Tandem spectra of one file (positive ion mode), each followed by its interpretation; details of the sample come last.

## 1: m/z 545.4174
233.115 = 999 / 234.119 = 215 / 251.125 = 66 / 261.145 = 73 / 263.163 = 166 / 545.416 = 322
Tentative composition C34H57O5+. A better scan would help confirm this. Retention time: 9.1 min.

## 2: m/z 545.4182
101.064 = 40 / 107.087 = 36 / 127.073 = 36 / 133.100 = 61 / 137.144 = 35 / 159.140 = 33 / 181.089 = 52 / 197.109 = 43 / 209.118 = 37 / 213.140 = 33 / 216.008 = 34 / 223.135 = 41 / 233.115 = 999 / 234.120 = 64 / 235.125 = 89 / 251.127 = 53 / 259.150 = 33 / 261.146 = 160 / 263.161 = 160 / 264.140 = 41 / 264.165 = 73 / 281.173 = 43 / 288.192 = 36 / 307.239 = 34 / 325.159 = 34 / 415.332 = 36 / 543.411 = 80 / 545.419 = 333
Tentative composition C34H57O5+. A better scan would help confirm this. Retention time: 9.1 min.

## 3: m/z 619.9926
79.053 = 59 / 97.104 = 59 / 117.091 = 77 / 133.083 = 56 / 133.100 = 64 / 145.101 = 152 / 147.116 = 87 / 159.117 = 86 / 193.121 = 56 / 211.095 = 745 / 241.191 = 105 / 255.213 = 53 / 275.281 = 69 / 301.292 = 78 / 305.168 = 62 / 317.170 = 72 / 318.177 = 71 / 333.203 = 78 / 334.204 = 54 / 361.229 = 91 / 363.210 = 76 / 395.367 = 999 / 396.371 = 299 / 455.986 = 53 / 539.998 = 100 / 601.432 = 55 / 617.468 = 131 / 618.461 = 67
By mass alone: 159.117 C12H15+, 147.116 C11H15+, 145.101 C11H13+. Formula: undetermined. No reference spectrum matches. Retention time: 9.2 min.

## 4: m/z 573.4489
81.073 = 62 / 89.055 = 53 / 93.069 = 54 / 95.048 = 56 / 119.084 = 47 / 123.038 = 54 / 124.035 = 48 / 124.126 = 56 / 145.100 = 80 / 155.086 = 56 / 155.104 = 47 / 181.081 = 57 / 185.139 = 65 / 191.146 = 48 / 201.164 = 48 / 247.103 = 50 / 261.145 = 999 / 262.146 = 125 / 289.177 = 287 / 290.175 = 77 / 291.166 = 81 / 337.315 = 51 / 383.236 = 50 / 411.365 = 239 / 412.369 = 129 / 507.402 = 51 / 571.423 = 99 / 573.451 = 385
Tentative composition C36H61O5+. A better scan would help confirm this. Much of the strong signal is not assigned to this ion. Retention time: 9.2 min.

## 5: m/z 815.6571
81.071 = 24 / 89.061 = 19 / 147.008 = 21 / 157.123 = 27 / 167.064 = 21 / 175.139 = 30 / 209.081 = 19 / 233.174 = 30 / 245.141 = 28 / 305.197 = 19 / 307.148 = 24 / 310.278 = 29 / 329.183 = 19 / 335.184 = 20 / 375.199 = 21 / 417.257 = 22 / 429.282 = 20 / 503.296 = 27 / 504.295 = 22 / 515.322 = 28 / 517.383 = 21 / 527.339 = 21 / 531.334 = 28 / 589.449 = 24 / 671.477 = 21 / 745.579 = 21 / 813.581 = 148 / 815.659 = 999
Tentative composition C45H92NaO10+. This ion alone may not settle the call. Retention time: 9.3 min.

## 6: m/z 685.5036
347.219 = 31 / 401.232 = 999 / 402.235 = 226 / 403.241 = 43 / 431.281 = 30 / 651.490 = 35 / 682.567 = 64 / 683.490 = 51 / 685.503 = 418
Tentative composition C40H70NaO7+. Retention time: 9.4 min.
Peaks: 685.503 precursor; 401.232 C22H34NaO5+

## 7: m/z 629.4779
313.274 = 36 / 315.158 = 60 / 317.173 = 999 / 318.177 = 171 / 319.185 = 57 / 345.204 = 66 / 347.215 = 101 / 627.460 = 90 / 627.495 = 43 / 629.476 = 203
Tentative composition C37H66NaO6+. Retention time: 9.4 min.

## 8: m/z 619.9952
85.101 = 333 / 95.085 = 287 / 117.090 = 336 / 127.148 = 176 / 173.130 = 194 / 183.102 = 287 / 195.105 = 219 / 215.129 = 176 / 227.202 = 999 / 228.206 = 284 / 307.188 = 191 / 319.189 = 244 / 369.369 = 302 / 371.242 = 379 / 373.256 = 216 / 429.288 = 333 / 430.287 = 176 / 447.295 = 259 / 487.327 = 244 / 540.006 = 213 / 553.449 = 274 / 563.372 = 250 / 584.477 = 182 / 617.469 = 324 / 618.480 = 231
By mass alone: 127.148 C9H19+, 85.101 C6H13+. Formula: undetermined. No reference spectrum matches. Retention time: 9.4 min.

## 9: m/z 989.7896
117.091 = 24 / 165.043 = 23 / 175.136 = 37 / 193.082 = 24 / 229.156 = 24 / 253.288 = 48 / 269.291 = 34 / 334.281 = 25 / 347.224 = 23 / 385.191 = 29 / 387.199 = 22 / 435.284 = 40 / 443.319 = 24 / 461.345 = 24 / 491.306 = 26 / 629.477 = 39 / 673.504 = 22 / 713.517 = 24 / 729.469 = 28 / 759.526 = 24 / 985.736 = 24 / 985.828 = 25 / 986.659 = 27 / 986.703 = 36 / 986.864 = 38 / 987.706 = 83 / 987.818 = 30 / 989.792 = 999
Formula: undetermined. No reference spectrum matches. Retention time: 9.4 min.

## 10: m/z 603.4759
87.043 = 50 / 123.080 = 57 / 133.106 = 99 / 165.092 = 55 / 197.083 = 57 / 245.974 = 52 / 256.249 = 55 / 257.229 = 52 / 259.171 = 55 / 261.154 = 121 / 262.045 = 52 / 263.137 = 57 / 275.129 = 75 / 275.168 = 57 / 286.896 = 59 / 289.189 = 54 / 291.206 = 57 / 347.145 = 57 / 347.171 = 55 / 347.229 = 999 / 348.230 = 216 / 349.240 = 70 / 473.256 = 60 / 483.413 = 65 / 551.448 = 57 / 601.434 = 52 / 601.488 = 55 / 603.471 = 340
Tentative composition C36H68KO4+. This ion alone may not settle the call. Much of the strong signal is not assigned to this ion. Retention time: 9.5 min.

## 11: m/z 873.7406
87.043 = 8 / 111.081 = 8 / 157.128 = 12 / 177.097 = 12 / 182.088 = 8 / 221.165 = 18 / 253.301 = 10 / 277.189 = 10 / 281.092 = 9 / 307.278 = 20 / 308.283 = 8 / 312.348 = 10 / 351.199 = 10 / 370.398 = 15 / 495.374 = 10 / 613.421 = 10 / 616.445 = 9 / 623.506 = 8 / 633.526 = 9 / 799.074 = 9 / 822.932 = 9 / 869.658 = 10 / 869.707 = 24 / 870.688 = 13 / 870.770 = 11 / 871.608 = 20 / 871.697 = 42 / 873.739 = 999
By mass alone: 111.081 C7H11O+, 87.043 C4H7O2+. Formula: undetermined. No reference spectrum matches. Retention time: 9.7 min.

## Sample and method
Species: Homo sapiens
Mass spectrometer: maXis
Study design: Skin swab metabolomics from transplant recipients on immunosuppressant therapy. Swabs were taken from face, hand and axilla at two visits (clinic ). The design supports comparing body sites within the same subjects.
Run details: time: lab visit; extract: methanol 100%; material: hand skin swab; side: Left; clinical group: transplant recipients, chronic illness; treatment: immunosuppressant therapy after organ transplant; method: reverse phase C18, ESI positive, maXis Impact HD
Project: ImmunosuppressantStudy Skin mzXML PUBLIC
